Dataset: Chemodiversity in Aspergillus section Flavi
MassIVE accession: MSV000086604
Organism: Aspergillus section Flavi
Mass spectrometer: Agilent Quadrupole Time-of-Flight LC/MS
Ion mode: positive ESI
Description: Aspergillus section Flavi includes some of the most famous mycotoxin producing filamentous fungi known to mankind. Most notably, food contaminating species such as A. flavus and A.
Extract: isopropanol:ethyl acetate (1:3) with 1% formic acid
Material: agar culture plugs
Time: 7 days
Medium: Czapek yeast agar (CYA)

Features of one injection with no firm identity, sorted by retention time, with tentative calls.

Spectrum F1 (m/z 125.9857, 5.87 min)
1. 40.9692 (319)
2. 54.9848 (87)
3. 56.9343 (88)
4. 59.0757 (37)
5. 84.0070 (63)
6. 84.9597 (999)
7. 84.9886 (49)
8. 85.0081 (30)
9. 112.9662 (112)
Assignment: Likely inorganic or metal-containing ion. Estimated probability 0.80.

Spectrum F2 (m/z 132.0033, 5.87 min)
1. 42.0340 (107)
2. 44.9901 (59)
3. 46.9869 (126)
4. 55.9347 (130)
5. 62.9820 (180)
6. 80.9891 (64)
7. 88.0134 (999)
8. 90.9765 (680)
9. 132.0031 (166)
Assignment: Likely salt cluster ion: C3H4NO2Na2+. This scan alone may not settle the call. Estimated probability 0.95.

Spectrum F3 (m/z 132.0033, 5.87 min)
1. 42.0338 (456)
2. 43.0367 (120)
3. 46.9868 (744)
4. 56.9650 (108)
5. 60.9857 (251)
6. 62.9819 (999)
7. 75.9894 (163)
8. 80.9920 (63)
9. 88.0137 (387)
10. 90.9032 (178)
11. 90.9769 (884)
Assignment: Likely inorganic or metal-containing ion. Estimated probability 0.80.

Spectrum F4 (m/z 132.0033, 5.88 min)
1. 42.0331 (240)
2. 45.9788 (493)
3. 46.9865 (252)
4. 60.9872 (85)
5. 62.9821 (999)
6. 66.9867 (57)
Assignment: Likely inorganic or metal-containing ion. Estimated probability 0.80.

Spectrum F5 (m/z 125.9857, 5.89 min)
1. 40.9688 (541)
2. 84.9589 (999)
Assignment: Likely inorganic or metal-containing ion. This scan alone may not settle the call. Estimated probability 0.69.

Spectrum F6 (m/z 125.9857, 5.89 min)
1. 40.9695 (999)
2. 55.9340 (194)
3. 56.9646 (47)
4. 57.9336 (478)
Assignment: Likely inorganic or metal-containing ion. This scan alone may not settle the call. Estimated probability 0.73.

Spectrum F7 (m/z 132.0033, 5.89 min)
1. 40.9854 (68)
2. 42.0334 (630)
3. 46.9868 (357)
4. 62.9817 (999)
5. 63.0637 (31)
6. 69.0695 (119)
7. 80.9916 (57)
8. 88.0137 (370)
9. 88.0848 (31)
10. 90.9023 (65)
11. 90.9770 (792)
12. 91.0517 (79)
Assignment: Likely inorganic or metal-containing ion. Estimated probability 0.80.

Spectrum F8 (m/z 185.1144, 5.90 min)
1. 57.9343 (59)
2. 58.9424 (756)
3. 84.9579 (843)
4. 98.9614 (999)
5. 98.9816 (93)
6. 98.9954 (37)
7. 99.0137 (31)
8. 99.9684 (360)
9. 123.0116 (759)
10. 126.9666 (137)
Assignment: Likely inorganic or metal-containing ion. This scan alone may not settle the call. Estimated probability 0.78.
